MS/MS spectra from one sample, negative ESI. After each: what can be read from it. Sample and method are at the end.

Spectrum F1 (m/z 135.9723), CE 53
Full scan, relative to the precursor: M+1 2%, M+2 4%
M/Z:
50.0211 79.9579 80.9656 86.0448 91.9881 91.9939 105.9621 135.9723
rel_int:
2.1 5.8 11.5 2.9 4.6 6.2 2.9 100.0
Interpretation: Likely inorganic or metal-containing ion. (p = 0.80). RT = 107 s

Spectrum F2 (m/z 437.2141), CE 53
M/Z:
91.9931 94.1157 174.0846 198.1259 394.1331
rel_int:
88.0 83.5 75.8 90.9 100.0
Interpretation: The ion is C18H33N2O10-. A better scan would help confirm this. Some main peaks are unassigned, so the spectrum may be mixed. The spectrum may be mixed. RT = 107 s

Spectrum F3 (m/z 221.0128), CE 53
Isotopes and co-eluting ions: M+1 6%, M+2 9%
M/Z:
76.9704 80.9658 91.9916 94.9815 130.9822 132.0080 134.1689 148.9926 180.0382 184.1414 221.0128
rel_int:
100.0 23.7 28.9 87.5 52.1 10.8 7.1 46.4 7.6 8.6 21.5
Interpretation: Likely inorganic or metal-containing ion. (p = 0.80). RT = 108 s

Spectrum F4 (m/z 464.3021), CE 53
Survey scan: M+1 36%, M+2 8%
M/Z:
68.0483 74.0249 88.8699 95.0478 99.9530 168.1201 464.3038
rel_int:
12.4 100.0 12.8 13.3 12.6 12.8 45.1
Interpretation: Tentative composition C26H42NO6-. Class: Steroids and steroid derivatives. (p = 0.59). RT = 108 s.
Possible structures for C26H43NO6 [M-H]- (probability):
CC(CCC(=O)NCC(=O)O)C1CCC2C3CC(O)C4CC(O)CCC4(C)C3CC(O)C12C (0.22)
not listed (0.78)

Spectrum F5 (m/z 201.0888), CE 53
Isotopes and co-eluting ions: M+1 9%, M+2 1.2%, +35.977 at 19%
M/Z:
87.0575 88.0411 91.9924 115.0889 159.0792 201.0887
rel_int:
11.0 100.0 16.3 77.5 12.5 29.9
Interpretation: Neutral losses: C2H2O to 159.0792, C3H2O3 to 115.0889. [M-H]- of C8H14N2O4; probably 2-[[(2S)-2-acetamidopropanoyl]amino]propanoic acid, CC(=O)NC(C)C(=O)NC(C)C(=O)O or a near isomer. Class: Carboxylic acids and derivatives. (p = 0.72). RT = 111 s.
Possible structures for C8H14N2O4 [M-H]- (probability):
2-[[(2S)-2-acetamidopropanoyl]amino]propanoic acid, CC(=O)NC(C)C(=O)NC(C)C(=O)O (0.72)
not listed (0.28)

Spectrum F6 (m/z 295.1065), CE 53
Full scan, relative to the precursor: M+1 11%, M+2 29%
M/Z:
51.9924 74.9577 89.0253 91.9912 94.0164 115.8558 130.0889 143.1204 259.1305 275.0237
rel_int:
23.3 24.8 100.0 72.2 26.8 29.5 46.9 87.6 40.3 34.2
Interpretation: Neutral losses: HCl to 259.1305. Likely formula C11H20N2O5 ([M+Cl]-, ion C11H20ClN2O5-). RT = 111 s

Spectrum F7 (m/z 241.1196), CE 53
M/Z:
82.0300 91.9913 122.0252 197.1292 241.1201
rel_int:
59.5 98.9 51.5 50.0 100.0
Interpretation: Neutral losses: CO2 to 197.1292. Likely formula C11H18N2O4 ([M-H]-, ion C11H17N2O4-). A better scan would help confirm this. (p = 0.91) The spectrum may be mixed. RT = 111 s.
Possible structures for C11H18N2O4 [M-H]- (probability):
Pyroglutamylleucine, CC(C)CC(NC(=O)C1CCC(=O)N1)C(=O)O (0.17)
PyroglutamylIsoleucine, CCC(C)C(NC(=O)C1CCC(=O)N1)C(=O)O (0.04)
not listed (0.79)

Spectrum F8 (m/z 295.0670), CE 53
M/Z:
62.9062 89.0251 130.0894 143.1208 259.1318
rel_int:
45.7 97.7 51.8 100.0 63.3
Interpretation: Tentative composition C10H15O10-. A better scan would help confirm this. Some main peaks are unassigned, so the spectrum may be mixed. The spectrum may be mixed. RT = 111 s

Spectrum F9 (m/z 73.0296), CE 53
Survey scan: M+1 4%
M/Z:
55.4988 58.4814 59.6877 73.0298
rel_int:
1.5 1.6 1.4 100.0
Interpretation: Tentative composition C3H5O2-. A better scan would help confirm this. RT = 114 s

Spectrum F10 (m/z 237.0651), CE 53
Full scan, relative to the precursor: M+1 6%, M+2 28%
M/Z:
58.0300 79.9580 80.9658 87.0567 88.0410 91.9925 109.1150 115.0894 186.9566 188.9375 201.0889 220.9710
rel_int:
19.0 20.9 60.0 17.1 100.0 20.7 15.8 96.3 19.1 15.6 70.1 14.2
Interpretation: Neutral losses: HCl to 201.0889. [M+Cl]- of C8H14N2O4; probably 2-[[(2S)-2-acetamidopropanoyl]amino]propanoic acid, CC(=O)NC(C)C(=O)NC(C)C(=O)O or a near isomer. Some main peaks are unassigned, so the spectrum may be mixed. RT = 114 s

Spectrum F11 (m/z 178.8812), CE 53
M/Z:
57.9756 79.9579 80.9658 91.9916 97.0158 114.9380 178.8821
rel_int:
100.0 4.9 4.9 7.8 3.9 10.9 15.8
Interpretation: Likely inorganic or metal-containing ion. (p = 0.80). RT = 114 s

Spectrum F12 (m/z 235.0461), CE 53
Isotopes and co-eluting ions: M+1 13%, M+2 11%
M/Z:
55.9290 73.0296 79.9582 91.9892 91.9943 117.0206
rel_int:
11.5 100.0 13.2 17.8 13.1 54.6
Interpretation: The ion is C8H11O8-. RT = 117 s

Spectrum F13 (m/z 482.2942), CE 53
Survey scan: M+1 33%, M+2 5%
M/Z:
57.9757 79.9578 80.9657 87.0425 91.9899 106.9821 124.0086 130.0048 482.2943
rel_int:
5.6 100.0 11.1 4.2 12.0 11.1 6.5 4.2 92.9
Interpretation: [M-H]- of C26H45NO5S; probably Taurolithocholic acid, CC(CCC(=O)NCCS(=O)(=O)O)C1CCC2C3CCC4CC(O)CCC4(C)C3CCC12C or a near isomer. Class: Steroids and steroid derivatives. (p = 0.88). RT = 118 s.
Possible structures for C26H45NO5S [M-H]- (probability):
CC(CCC(=O)O)C1CCC2C3CCC4CC(NCCS(=O)(=O)O)CCC4(C)C3CCC12C (0.16)
CC(CCC(=O)NCCS(=O)(=O)O)C1CCC2C3C(O)CC4CCCCC4(C)C3CCC12C (0.12)
Taurolithocholic acid, CC(CCC(=O)NCCS(=O)(=O)O)C1CCC2C3CCC4CC(O)CCC4(C)C3CCC12C (0.05)
not listed (0.67)

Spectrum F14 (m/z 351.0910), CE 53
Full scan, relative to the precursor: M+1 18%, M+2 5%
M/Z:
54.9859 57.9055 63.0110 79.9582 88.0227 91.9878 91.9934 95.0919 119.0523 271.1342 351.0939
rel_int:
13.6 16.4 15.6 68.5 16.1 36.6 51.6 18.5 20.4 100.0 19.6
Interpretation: Neutral losses: SO3 to 271.1342. Likely formula C17H20O6S ([M-H]-, ion C17H19O6S-). A better scan would help confirm this. (p = 0.90). RT = 118 s

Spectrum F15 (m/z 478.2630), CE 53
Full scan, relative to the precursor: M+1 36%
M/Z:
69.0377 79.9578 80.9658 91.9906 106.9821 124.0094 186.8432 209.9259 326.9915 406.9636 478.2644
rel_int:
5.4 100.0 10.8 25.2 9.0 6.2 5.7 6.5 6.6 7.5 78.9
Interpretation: Candidate ion formulas, none certain: C26H40NO5S- (score 0.25, explains 41%). RT = 118 s

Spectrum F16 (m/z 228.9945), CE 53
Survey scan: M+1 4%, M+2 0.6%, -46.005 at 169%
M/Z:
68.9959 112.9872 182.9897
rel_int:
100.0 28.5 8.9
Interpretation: Tentative composition C4H3F6O4-. (p = 0.84). RT = 120 s

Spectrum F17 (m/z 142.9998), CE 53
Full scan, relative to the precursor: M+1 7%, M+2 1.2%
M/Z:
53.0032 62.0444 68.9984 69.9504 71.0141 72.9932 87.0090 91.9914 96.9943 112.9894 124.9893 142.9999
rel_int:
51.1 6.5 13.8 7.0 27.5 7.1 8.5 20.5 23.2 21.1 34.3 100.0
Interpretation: Neutral losses: H2O to 124.9893, CH2O to 112.9894, CH2O2 to 96.9943, C2H2O3 to 68.9984. Small ions: 87.0090 C3H3O3-, 72.9932 C2HO3-, 71.0141 C3H3O2-. RT = 120 s

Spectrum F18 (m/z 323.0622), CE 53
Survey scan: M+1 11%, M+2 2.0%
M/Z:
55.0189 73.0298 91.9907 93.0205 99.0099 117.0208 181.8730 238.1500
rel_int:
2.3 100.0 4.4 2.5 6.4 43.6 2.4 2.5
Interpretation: Tentative composition C11H15O11-. Another ion of the same compound would help confirm this. (p = 0.86). RT = 121 s

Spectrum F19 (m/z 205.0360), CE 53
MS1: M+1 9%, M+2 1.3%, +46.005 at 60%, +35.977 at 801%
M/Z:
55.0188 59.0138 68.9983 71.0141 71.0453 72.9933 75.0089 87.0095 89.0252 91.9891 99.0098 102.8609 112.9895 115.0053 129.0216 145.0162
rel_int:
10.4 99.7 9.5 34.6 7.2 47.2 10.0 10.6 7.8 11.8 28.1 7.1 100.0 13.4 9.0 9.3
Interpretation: Neutral losses: C5H8O4 to 72.9933. Assigned ions: 72.9933 C2HO3-, 59.0138 C2H3O2-. Likely formula C7H10O7 ([M-H]-, ion C7H9O7-). (p = 0.77). RT = 121 s

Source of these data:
MS platform: Thermo Q Exactive Orbitrap
Run type: pooled QC
This injection: treatment group: Quality Control; material: Duodenum; chromatography: HILIC; Merck SeQuant ZIC-HILIC (150 x 2.1 mm, 5 µm); sample source: Quality Control
Project: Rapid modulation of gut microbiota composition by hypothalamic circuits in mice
